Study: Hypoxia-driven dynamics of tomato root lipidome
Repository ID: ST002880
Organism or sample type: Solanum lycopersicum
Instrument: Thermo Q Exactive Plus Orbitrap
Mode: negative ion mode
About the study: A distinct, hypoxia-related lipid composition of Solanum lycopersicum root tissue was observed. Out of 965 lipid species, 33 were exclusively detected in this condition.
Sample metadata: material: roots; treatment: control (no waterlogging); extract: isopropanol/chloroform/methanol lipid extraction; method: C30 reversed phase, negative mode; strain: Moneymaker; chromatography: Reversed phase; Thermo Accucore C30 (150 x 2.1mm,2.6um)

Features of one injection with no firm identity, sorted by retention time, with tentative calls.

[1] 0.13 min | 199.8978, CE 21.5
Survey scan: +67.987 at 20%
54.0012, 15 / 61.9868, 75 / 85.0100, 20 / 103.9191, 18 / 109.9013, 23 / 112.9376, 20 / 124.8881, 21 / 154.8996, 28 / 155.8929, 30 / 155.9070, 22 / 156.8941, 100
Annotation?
Likely inorganic or metal-containing ion. Confidence 0.80.

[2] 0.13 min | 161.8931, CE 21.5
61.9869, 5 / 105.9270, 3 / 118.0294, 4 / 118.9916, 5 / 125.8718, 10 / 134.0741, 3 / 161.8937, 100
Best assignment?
Likely inorganic or metal-containing ion. This scan alone may not settle the call. Confidence 0.78.

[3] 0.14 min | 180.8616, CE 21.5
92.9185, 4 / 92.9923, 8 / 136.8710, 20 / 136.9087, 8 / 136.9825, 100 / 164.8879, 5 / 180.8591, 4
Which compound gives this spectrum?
Likely inorganic or metal-containing ion. Confidence 0.80. The spectrum may be mixed.

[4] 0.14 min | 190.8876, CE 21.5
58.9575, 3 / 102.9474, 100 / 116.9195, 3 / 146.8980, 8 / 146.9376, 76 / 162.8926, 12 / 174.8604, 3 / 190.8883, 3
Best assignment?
Likely inorganic or metal-containing ion. Confidence 0.80. The spectrum may be mixed.

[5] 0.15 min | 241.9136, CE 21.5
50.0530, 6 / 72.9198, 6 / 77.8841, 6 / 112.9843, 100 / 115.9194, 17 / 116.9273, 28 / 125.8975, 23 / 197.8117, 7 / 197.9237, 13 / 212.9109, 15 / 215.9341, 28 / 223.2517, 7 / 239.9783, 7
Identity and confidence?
Likely inorganic or metal-containing ion. Confidence 0.80.

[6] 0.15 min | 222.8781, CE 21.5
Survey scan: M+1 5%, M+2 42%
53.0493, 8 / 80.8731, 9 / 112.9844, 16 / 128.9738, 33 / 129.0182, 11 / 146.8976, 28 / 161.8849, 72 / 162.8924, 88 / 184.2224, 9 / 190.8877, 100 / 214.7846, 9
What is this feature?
Likely inorganic or metal-containing ion. Confidence 0.80.

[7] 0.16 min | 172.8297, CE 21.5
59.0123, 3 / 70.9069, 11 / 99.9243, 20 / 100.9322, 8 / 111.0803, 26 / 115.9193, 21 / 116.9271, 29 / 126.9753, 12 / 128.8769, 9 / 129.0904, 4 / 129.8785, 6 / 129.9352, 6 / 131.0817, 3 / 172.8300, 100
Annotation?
Likely inorganic or metal-containing ion. Confidence 0.80. The spectrum may be mixed.

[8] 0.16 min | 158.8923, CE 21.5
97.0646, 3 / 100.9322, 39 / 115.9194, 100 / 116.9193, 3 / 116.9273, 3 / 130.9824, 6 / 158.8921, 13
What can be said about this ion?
Likely inorganic or metal-containing ion. Confidence 0.80. The spectrum may be mixed.

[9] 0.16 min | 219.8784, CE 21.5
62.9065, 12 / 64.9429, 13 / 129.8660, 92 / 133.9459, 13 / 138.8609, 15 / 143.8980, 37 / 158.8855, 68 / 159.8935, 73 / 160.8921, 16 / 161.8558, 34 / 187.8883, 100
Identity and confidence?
Likely inorganic or metal-containing ion. Confidence 0.80.

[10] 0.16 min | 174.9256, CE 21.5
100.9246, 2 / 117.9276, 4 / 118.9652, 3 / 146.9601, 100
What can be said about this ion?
Likely inorganic or metal-containing ion. Confidence 0.80. The spectrum may be mixed.

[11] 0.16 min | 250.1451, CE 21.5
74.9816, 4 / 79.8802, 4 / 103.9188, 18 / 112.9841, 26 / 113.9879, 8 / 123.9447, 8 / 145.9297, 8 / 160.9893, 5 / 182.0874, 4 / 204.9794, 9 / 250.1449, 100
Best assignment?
Likely inorganic or metal-containing ion. This scan alone may not settle the call. Confidence 0.78. The spectrum may be mixed.

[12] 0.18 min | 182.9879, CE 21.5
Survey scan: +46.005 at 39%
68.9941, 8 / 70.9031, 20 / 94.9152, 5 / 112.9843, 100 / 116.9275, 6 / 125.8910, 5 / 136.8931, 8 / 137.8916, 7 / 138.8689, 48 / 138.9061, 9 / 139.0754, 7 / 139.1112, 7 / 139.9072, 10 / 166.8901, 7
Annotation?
Likely inorganic or metal-containing ion. Confidence 0.80.

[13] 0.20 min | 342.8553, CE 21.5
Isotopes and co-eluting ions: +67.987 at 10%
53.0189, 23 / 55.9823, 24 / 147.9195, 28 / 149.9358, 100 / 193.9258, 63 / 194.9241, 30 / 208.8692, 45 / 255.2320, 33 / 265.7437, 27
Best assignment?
Likely inorganic or metal-containing ion. Confidence 0.80.

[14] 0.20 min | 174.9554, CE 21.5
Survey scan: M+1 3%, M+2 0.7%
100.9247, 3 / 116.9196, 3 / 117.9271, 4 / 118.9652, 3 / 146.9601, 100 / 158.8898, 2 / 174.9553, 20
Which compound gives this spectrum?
Likely inorganic or metal-containing ion. Confidence 0.80.

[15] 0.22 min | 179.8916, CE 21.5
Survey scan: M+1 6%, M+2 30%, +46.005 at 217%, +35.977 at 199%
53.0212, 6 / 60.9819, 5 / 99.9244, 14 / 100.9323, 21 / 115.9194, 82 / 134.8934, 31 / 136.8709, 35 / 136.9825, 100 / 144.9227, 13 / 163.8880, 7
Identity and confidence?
Likely inorganic or metal-containing ion. Confidence 0.80.

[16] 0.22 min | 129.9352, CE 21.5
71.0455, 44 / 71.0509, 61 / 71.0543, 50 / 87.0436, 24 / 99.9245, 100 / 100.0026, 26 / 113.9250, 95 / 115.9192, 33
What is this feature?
Likely inorganic or metal-containing ion. Confidence 0.80.

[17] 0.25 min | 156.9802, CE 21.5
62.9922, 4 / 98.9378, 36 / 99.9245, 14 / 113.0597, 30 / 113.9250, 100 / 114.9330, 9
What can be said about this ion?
Likely inorganic or metal-containing ion. Confidence 0.80. The spectrum may be mixed.

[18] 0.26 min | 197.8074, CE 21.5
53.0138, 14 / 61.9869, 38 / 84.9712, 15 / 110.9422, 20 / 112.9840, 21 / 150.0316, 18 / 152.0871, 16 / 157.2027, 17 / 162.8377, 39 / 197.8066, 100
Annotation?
Likely inorganic or metal-containing ion. Confidence 0.65.

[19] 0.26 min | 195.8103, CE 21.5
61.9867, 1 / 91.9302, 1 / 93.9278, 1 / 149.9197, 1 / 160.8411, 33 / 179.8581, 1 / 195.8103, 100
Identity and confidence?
Likely inorganic or metal-containing ion. Confidence 0.80.

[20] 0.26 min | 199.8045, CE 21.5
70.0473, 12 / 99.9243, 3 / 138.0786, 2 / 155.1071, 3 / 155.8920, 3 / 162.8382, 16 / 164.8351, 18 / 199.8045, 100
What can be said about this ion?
Likely inorganic or metal-containing ion. Confidence 0.80. The spectrum may be mixed.

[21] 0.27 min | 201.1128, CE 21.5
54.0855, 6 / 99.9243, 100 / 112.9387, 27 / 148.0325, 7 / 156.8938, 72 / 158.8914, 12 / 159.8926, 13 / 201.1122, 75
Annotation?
Likely inorganic or metal-containing ion. This scan alone may not settle the call. Confidence 0.78. The spectrum may be mixed.

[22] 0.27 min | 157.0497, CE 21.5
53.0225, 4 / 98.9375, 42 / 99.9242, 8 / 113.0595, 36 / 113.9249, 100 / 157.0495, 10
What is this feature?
Likely inorganic or metal-containing ion. Confidence 0.80. The spectrum may be mixed.

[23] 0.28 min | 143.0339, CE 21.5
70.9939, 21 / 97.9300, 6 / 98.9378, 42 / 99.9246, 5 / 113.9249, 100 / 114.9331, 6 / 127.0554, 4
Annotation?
Likely inorganic or metal-containing ion. Confidence 0.80. The spectrum may be mixed.

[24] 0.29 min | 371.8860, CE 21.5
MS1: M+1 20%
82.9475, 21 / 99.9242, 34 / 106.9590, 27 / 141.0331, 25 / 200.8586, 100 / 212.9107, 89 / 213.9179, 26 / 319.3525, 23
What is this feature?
Likely inorganic or metal-containing ion. Confidence 0.80.

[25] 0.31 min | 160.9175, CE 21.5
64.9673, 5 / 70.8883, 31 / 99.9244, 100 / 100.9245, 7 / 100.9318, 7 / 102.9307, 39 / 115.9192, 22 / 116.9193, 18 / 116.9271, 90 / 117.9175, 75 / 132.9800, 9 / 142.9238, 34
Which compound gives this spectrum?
Likely inorganic or metal-containing ion. Confidence 0.80. The spectrum may be mixed.

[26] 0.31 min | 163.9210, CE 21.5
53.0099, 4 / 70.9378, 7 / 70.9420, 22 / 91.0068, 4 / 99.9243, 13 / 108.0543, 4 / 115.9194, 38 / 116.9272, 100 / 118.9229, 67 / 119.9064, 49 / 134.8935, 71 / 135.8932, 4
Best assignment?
Likely inorganic or metal-containing ion. Confidence 0.80. The spectrum may be mixed.

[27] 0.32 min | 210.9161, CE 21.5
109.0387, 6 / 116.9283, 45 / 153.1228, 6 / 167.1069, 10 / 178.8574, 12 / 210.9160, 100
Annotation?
Likely inorganic or metal-containing ion. This scan alone may not settle the call. Confidence 0.78.

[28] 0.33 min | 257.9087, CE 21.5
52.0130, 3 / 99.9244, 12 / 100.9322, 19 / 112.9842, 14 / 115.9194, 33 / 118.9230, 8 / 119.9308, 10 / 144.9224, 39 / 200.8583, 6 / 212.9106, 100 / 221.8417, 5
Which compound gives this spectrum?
Likely inorganic or metal-containing ion. Confidence 0.80.

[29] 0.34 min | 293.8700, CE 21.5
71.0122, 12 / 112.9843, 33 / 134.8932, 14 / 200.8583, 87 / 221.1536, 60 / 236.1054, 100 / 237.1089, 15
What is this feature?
Likely inorganic or metal-containing ion. Confidence 0.80. The spectrum may be mixed.
